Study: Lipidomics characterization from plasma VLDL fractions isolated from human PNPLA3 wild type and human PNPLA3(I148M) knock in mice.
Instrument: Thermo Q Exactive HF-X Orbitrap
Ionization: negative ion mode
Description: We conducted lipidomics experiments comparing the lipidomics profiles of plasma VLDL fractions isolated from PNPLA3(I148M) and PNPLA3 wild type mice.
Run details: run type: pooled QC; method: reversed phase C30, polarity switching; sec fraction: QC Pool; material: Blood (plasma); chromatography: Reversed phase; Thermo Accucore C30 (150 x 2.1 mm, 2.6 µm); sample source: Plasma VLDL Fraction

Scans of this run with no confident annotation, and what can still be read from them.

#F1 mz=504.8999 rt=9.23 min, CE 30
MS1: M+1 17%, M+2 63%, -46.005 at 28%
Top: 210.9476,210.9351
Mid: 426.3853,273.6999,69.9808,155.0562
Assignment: Likely inorganic or metal-containing ion. Confidence 0.65.

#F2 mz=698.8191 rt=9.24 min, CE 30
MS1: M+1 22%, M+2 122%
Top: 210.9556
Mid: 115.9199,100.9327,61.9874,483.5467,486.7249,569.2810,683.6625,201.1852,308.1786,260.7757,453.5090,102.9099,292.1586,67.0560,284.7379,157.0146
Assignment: Likely inorganic or metal-containing ion. Confidence 0.65.

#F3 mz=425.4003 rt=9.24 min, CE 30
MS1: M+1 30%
Top: 59.0128 [C2H3O2-],425.3991 [C27H53O3- precursor]
High: 395.3893 [C26H51O2- (loss of CH2O)]
Mid: 61.8858,260.0501,107.0327,322.2796,221.2599,168.1540,50.9123,121.8748
Assignment: Tentative composition C27H53O3-. Confidence 0.59.

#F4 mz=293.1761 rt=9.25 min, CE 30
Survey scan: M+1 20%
Top: 221.1540 [C14H21O2- (loss of C3H4O2)],236.1052 [C13H16O4-•]
High: 293.1785 [C17H25O4- precursor],274.8813
Mid: 220.1459 [C14H20O2-•],268.0242,102.9159
Assignment: [M-H]- of C17H26O4; a weak lead is CC(C)(C)C1=CC(O)(CCC(=O)O)C=C(C(C)(C)C)C1=O or something close to it. Confidence 0.51.
Ranked candidates for C17H26O4 [M-H]-: CC(C)(C)C1=CC(O)(CCC(=O)O)C=C(C(C)(C)C)C1=O, p=34%; 2-(3,5-ditert-butyl-4-hydroxyphenoxy)propanoic acid, CC(Oc1cc(C(C)(C)C)c(O)c(C(C)(C)C)c1)C(=O)O, p=10%; not listed, p=56%

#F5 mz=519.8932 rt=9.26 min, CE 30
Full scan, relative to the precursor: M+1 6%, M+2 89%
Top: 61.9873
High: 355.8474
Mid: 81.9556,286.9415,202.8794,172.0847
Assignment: Likely inorganic or metal-containing ion. Confidence 0.65.

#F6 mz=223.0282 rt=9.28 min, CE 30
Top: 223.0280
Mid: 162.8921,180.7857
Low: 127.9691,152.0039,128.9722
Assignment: Likely inorganic or metal-containing ion. Confidence 0.65.

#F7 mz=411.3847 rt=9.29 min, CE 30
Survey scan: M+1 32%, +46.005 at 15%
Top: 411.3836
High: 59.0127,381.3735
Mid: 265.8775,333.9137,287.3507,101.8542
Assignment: Tentative composition C26H51O3-.

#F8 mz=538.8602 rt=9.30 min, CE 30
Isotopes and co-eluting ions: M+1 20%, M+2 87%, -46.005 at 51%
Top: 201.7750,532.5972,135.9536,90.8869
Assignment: Likely inorganic or metal-containing ion. Confidence 0.65.

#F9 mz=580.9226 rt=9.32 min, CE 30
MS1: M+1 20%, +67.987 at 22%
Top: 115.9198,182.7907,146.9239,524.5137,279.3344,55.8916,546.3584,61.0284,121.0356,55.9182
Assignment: Likely inorganic or metal-containing ion. Confidence 0.65.

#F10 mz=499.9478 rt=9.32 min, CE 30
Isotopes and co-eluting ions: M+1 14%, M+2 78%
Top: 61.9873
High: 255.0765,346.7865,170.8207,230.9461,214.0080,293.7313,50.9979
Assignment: Likely inorganic or metal-containing ion. Confidence 0.65.

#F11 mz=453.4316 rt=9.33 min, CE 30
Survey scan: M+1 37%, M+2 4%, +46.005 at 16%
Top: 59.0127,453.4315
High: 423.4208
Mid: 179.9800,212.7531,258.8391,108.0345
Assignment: Tentative composition C29H57O3-.

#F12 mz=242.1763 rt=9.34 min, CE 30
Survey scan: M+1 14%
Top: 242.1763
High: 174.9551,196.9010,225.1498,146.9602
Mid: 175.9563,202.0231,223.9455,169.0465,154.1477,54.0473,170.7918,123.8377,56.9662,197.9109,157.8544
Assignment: Tentative composition C13H24NO3-. The call may need more than this one scan. Much of the strong signal is not assigned to this ion.

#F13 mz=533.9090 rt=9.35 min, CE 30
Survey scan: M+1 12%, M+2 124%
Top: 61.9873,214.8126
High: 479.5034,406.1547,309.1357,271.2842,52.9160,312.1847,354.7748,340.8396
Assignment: Likely inorganic or metal-containing ion. Confidence 0.65.

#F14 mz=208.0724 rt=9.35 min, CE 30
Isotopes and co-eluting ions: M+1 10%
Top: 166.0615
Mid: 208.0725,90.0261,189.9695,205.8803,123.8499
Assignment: Mass differences fit C2H2O to 166.0615. Candidate ion formulas, none certain: C9H10N3O3- 0.16.

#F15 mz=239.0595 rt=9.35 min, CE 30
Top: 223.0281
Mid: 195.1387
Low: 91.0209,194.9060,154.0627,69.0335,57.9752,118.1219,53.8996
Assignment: Candidate ion formulas, none certain: C11H12ClN2O2- 0.34; C8H15O6S- 0.11.

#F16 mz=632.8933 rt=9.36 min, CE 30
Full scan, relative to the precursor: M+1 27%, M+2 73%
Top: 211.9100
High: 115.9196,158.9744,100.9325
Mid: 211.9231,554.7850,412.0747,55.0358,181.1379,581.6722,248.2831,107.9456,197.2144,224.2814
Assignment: Likely inorganic or metal-containing ion. Confidence 0.65.

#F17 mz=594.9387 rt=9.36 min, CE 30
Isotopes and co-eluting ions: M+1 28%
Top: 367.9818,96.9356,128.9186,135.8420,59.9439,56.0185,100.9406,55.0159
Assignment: Likely inorganic or metal-containing ion. Confidence 0.65.

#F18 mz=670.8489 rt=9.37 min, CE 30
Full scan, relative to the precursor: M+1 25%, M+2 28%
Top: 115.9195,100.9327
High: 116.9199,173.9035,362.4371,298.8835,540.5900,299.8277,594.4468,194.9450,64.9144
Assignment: Likely inorganic or metal-containing ion. Confidence 0.65.

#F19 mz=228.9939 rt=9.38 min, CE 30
Top: 112.9845 [C2F3O2- (loss of C2H3F3O2)]
High: 182.9880 [C3HF6O2- (loss of CH2O2)]
Mid: 68.9946 [CF3- (loss of C3H3F3O4)],132.9908 [C2HF4O2- (loss of C2H2F2O2)],76.8959,114.0869,162.1856,128.1653,86.9632
Assignment: Ion formula C4H3F6O4-; adduct and structure open. Likely class: Organooxygen compounds. This scan alone may not settle the call. Confidence 0.96.
